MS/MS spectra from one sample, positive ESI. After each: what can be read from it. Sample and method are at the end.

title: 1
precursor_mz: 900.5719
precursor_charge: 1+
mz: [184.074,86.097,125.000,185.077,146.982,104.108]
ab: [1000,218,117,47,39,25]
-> Ion formula probably C49H84NNaO10P+. This ion alone may not settle the call. Estimated probability 0.85. Eluted at 12.4 min.
Peak assignments: 86.097 C5H12N+

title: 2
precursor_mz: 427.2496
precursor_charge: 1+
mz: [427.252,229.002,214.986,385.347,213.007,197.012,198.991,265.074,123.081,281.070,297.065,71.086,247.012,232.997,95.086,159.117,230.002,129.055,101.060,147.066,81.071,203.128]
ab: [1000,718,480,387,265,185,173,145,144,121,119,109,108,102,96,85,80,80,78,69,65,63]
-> Fragments with one fitting formula: 159.117 C12H15+, 95.086 C7H11+, 81.071 C6H9+, 71.086 C5H11+. No formula scored well. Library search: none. Eluted at 12.3 min.

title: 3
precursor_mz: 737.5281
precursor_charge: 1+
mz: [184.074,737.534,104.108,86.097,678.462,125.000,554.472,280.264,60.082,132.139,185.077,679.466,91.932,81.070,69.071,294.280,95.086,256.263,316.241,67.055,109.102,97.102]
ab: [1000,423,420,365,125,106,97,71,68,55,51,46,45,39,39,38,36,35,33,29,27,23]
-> Fragments with one fitting formula: 132.139 C7H18NO+, 104.108 C5H14NO+, 86.097 C5H12N+, 60.082 C3H10N+. Commonly read as 104.108 (choline), though other structures fit. No formula scored well. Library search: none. Eluted at 12.3 min.

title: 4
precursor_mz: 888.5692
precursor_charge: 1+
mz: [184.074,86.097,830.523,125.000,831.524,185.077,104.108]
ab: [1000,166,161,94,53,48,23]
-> Probably PC 42:9;O2, C50H82NO10P, as [M+H]+. This scan alone may not settle the call. Estimated probability 0.72. Eluted at 12.7 min.
Peak assignments: 86.097 C5H12N+; 125.000 C2H6O4P+

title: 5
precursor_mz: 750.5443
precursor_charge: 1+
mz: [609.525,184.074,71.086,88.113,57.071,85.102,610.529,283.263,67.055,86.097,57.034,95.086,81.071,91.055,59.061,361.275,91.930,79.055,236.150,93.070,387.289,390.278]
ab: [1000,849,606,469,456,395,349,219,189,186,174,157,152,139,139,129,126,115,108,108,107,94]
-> Ion formula probably C43H77NO7P+. This scan alone may not settle the call. Estimated probability 0.77. Eluted at 12.7 min.
Peak assignments: 57.034 C3H5O+; 57.071 C4H9+; 67.055 C5H7+; 71.086 C5H11+; 79.055 C6H7+; 81.071 C6H9+; 85.102 C6H13+; 86.097 C5H12N+; 88.113 C5H14N+; 91.055 C7H7+; 93.070 C7H9+; 95.086 C7H11+; 283.263 C18H35O2+; 361.275 C23H37O3+; 387.289 C25H39O3+; 390.278 C20H41NO4P+

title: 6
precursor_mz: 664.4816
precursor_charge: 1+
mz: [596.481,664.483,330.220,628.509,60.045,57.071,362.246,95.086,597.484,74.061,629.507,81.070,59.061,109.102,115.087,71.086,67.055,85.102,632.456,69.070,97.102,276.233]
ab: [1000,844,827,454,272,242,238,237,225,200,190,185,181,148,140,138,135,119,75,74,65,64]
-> Neutral losses: HCl to 628.509. Fragments with one fitting formula: 115.087 C5H11N2O+, 109.102 C8H13+, 97.102 C7H13+, 95.086 C7H11+, 85.102 C6H13+, 81.070 C6H9+, 74.061 C3H8NO+, 71.086 C5H11+, 69.070 C5H9+, 67.055 C5H7+, 60.045 C2H6NO+, 59.061 C2H7N2+, 57.071 C4H9+. No formula scored well. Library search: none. Eluted at 12.7 min.

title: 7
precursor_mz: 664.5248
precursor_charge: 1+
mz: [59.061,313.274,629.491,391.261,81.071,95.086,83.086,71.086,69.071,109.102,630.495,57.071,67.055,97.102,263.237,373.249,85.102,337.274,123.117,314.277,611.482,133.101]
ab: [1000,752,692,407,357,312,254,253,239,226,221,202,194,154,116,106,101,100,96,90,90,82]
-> Neutral losses: H2O + NH3 to 629.491. Fragments with one fitting formula: 133.101 C10H13+, 123.117 C9H15+, 109.102 C8H13+, 97.102 C7H13+, 95.086 C7H11+, 85.102 C6H13+, 83.086 C6H11+, 81.071 C6H9+, 71.086 C5H11+, 69.071 C5H9+, 67.055 C5H7+, 59.061 C2H7N2+, 57.071 C4H9+. Ranked ion formulas (unconfirmed): C38H70N3O6+ (score 0.16, explains 92%). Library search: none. Eluted at 12.3 min.

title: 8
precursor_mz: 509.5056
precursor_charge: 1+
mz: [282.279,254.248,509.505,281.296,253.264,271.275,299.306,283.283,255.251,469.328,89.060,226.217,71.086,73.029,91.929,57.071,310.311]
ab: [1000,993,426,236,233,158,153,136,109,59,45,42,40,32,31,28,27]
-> [M+H]+ of C32H64N2O2; probably N-[2-(tetradecanoylamino)ethyl]hexadecanamide, CCCCCCCCCCCCCCCC(=O)NCCNC(=O)CCCCCCCCCCCCC or a near isomer. Estimated probability 0.78. Eluted at 12.6 min.
Ranked candidates for C32H64N2O2 [M+H]+: N-[2-(tetradecanoylamino)ethyl]hexadecanamide, CCCCCCCCCCCCCCCC(=O)NCCNC(=O)CCCCCCCCCCCCC (0.78); something else (0.22)
Peak assignments: 226.217 C14H28NO+; 253.264 C16H33N2+; 254.248 C16H32NO+; 271.275 C16H35N2O+; 281.296 C18H37N2+; 282.279 C18H36NO+; 299.306 C18H39N2O+; 509.505 C32H65N2O2+ precursor

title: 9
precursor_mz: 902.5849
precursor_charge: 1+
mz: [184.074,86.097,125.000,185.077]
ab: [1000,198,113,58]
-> Ion formula probably C49H86NNaO10P+. This ion alone may not settle the call. Estimated probability 0.67. Eluted at 12.4 min.
Peak assignments: 86.097 C5H12N+

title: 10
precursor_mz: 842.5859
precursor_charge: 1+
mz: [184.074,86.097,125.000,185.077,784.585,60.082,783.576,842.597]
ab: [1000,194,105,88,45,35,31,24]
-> A weak lead: PC 38:4;O2, C46H84NO10P, [M+H]+. Estimated probability 0.68. Eluted at 12.4 min.
Peak assignments: 86.097 C5H12N+; 125.000 C2H6O4P+; 784.585 C44H83NO8P+; 842.597 C46H85NO10P+ precursor

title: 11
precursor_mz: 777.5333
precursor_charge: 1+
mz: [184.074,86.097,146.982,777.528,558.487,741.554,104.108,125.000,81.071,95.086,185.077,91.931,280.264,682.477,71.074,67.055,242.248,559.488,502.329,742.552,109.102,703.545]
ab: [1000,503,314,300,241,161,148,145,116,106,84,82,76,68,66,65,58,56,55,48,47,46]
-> Fragments with one fitting formula: 104.108 C5H14NO+, 95.086 C7H11+, 86.097 C5H12N+, 81.071 C6H9+, 67.055 C5H7+. No formula scored well. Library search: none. Eluted at 12.5 min.

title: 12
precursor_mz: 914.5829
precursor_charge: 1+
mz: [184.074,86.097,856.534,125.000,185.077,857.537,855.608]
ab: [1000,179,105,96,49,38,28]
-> A weak lead: PC 44:10;O2, C52H84NO10P, [M+H]+. Estimated probability 0.67. Eluted at 12.8 min.
Peak assignments: 86.097 C5H12N+; 125.000 C2H6O4P+; 856.534 C49H77O10P+•

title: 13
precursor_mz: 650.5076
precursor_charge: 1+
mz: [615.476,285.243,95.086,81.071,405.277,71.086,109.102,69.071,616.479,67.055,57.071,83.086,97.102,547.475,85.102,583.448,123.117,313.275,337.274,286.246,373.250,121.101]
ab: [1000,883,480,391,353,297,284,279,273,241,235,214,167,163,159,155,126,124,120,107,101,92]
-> Neutral losses: H2O + NH3 to 615.476. Fragments with one fitting formula: 123.117 C9H15+, 121.101 C9H13+, 109.102 C8H13+, 97.102 C7H13+, 95.086 C7H11+, 85.102 C6H13+, 83.086 C6H11+, 81.071 C6H9+, 71.086 C5H11+, 69.071 C5H9+, 67.055 C5H7+, 57.071 C4H9+. No formula scored well. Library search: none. Eluted at 12.6 min.

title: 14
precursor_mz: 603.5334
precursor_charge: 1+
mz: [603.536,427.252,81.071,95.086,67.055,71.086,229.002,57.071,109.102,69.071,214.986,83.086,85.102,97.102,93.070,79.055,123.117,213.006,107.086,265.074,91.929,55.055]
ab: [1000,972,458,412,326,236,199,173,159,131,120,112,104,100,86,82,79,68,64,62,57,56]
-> Ion formula probably C39H71O4+. Estimated probability 0.81. Eluted at 12.3 min.
Peak assignments: 55.055 C4H7+; 57.071 C4H9+; 67.055 C5H7+; 69.071 C5H9+; 71.086 C5H11+; 79.055 C6H7+; 81.071 C6H9+; 83.086 C6H11+; 85.102 C6H13+; 93.070 C7H9+; 95.086 C7H11+; 97.102 C7H13+; 107.086 C8H11+; 109.102 C8H13+; 123.117 C9H15+; 603.536 C39H71O4+ precursor

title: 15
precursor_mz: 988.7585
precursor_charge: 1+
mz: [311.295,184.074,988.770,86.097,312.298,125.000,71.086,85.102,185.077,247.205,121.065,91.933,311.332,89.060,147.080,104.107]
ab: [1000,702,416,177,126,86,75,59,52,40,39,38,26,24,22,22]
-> Fragments with one fitting formula: 86.097 C5H12N+, 85.102 C6H13+, 71.086 C5H11+. No formula scored well. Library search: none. Eluted at 12.5 min.

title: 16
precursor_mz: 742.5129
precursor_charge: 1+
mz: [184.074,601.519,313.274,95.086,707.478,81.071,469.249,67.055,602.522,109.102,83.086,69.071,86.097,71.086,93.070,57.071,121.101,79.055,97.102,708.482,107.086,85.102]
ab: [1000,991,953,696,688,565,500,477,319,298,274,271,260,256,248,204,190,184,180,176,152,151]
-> Neutral losses: H2O + NH3 to 707.478. Fragments with one fitting formula: 121.101 C9H13+, 109.102 C8H13+, 107.086 C8H11+, 97.102 C7H13+, 95.086 C7H11+, 93.070 C7H9+, 86.097 C5H12N+, 85.102 C6H13+, 83.086 C6H11+, 81.071 C6H9+, 79.055 C6H7+, 71.086 C5H11+, 69.071 C5H9+, 67.055 C5H7+, 57.071 C4H9+. No formula scored well. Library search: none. Eluted at 12.6 min.

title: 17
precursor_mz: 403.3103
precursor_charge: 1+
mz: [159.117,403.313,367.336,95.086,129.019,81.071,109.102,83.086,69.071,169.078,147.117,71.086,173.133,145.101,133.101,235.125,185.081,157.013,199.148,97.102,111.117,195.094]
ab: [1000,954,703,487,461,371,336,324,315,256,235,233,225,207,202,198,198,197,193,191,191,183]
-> Neutral losses: HCl to 367.336. Fragments with one fitting formula: 159.117 C12H15+, 147.117 C11H15+, 145.101 C11H13+, 133.101 C10H13+, 111.117 C8H15+, 109.102 C8H13+, 97.102 C7H13+, 95.086 C7H11+, 83.086 C6H11+, 81.071 C6H9+, 71.086 C5H11+, 69.071 C5H9+. No formula scored well. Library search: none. Eluted at 12.3 min.

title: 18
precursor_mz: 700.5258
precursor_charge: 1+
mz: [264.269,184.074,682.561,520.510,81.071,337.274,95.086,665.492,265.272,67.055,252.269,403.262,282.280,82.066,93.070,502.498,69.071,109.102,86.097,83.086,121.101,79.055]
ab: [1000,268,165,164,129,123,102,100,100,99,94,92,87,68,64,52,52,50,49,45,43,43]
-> Ion formula probably C39H75NO7P+. Class: Glycerophospholipids. Estimated probability 0.59. Eluted at 12.4 min.
Peak assignments: 67.055 C5H7+; 69.071 C5H9+; 79.055 C6H7+; 81.071 C6H9+; 82.066 C5H8N+; 83.086 C6H11+; 86.097 C5H12N+; 93.070 C7H9+; 95.086 C7H11+; 109.102 C8H13+; 121.101 C9H13+; 252.269 C17H34N+; 264.269 C18H34N+; 282.280 C18H36NO+; 337.274 C21H37O3+; 403.262 C21H40O5P+; 502.498 C34H64NO+; 520.510 C34H66NO2+; 665.492 C39H70O6P+

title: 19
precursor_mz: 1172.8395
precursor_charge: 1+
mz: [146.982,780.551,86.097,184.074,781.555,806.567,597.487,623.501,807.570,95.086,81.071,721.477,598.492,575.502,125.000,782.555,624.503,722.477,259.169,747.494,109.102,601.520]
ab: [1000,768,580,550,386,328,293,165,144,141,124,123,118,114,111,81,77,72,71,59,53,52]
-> Fragments with one fitting formula: 109.102 C8H13+, 95.086 C7H11+, 86.097 C5H12N+, 81.071 C6H9+. No formula scored well. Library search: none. Eluted at 12.5 min.

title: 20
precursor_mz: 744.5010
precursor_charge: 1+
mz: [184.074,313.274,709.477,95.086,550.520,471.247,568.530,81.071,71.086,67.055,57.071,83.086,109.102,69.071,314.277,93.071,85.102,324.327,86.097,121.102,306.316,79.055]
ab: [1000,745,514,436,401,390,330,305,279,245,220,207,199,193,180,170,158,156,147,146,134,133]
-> Fragments with one fitting formula: 121.102 C9H13+, 109.102 C8H13+, 95.086 C7H11+, 93.071 C7H9+, 86.097 C5H12N+, 85.102 C6H13+, 83.086 C6H11+, 81.071 C6H9+, 79.055 C6H7+, 71.086 C5H11+, 69.071 C5H9+, 67.055 C5H7+, 57.071 C4H9+. No formula scored well. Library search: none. Eluted at 12.6 min.

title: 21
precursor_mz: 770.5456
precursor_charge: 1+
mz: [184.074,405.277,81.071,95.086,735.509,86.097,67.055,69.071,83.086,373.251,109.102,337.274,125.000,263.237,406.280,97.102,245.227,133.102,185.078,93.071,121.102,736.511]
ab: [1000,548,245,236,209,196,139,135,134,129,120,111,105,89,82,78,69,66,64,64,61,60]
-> Neutral losses: H2O + NH3 to 735.509. Fragments with one fitting formula: 133.102 C10H13+, 121.102 C9H13+, 109.102 C8H13+, 97.102 C7H13+, 95.086 C7H11+, 93.071 C7H9+, 86.097 C5H12N+, 83.086 C6H11+, 81.071 C6H9+, 69.071 C5H9+, 67.055 C5H7+. No formula scored well. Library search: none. Eluted at 12.6 min.

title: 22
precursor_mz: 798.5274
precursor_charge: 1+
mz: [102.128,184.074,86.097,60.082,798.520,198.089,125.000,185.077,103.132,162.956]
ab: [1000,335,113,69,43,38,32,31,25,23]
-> Ion formula probably C41H78NNaO10P+. This ion alone may not settle the call. Estimated probability 0.73. Eluted at 12.4 min.
Peak assignments: 60.082 C3H10N+; 86.097 C5H12N+; 102.128 C6H16N+; 798.520 C41H78NNaO10P+ precursor

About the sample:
Organism: Homo sapiens
MS platform: Q-Exactive
Preparation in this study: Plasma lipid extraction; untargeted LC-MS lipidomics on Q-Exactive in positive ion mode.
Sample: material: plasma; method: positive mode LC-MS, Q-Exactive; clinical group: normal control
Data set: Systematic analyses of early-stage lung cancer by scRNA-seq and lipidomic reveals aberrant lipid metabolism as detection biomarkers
